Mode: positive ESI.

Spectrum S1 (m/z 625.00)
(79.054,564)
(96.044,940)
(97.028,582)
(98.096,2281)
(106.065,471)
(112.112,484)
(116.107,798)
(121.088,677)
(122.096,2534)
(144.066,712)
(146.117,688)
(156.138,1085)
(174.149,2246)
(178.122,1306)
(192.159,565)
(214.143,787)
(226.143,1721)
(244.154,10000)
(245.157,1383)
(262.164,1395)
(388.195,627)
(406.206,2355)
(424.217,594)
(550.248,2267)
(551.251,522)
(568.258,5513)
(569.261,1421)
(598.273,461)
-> Reads as inorganic or metal-containing ion. A better scan would help confirm this. Estimated probability 0.78. tR 29 s.

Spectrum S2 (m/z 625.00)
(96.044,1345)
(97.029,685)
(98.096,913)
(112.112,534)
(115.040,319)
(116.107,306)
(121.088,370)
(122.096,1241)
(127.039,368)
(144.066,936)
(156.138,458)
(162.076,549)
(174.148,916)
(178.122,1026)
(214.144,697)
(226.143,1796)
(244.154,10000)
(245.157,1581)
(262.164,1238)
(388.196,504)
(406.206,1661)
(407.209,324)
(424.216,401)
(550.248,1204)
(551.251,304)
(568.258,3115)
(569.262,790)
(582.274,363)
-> Reads as inorganic or metal-containing ion. A better scan would help confirm this. Estimated probability 0.78. tR 29 s.

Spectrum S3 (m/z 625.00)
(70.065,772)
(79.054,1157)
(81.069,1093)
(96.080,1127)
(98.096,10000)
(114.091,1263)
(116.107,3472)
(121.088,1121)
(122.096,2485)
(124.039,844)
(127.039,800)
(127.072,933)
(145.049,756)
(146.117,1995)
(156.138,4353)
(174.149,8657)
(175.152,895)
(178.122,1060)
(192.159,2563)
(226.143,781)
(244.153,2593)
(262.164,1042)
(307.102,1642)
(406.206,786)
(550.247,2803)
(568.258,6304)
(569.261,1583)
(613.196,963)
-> Reads as inorganic or metal-containing ion. A better scan would help confirm this. Estimated probability 0.78. tR 28 s.

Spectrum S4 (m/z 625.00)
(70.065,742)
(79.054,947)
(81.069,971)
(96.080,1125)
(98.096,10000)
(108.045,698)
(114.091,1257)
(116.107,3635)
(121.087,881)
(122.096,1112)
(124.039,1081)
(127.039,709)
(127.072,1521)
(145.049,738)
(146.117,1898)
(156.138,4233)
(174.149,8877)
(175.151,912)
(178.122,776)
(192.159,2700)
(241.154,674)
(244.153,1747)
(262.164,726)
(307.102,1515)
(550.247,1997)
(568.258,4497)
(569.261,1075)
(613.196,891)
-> Reads as inorganic or metal-containing ion. A better scan would help confirm this. Estimated probability 0.78. tR 28 s.

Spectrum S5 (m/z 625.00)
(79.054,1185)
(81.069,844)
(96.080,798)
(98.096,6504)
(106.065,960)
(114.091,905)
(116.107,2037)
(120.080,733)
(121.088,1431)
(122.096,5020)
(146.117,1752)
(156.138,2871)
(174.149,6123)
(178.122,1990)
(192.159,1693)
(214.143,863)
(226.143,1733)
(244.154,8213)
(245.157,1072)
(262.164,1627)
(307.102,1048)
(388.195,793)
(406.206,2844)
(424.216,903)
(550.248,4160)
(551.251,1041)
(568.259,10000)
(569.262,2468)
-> Reads as inorganic or metal-containing ion. A better scan would help confirm this. Estimated probability 0.78. tR 29 s.

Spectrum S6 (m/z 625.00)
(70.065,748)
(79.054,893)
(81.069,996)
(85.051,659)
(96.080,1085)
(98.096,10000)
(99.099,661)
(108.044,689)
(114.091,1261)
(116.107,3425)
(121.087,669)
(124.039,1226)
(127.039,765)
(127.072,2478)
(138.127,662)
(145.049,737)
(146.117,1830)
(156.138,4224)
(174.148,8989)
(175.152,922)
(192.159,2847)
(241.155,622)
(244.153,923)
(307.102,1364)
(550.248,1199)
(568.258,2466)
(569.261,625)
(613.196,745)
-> Reads as inorganic or metal-containing ion. A better scan would help confirm this. Estimated probability 0.78. tR 28 s.

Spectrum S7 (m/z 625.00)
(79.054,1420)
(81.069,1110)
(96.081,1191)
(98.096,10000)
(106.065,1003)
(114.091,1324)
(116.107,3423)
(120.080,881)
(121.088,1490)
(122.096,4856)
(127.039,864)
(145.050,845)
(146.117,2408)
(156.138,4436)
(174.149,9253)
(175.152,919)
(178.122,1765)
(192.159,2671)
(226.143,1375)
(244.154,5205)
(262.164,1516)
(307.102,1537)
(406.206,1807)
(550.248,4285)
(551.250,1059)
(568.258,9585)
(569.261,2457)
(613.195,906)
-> Reads as inorganic or metal-containing ion. A better scan would help confirm this. Estimated probability 0.78. tR 29 s.

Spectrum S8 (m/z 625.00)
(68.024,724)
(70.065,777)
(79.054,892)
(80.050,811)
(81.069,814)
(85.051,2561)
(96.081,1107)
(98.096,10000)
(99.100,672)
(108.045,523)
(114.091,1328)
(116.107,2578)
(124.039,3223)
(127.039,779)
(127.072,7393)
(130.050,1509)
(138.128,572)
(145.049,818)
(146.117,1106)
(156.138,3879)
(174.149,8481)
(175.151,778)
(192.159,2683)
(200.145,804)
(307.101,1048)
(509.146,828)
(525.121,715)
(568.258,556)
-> Reads as inorganic or metal-containing ion. A better scan would help confirm this. Estimated probability 0.78. tR 28 s.

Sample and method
Source given for the study: cover crops
Study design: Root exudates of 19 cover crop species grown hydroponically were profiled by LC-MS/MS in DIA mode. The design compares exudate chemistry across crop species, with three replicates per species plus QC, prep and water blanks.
Material: root exudate
Setting: hydroponic
Method: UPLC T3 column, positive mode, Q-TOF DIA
Dataset: CoverCrop RootExudates LCMS/MS DIA
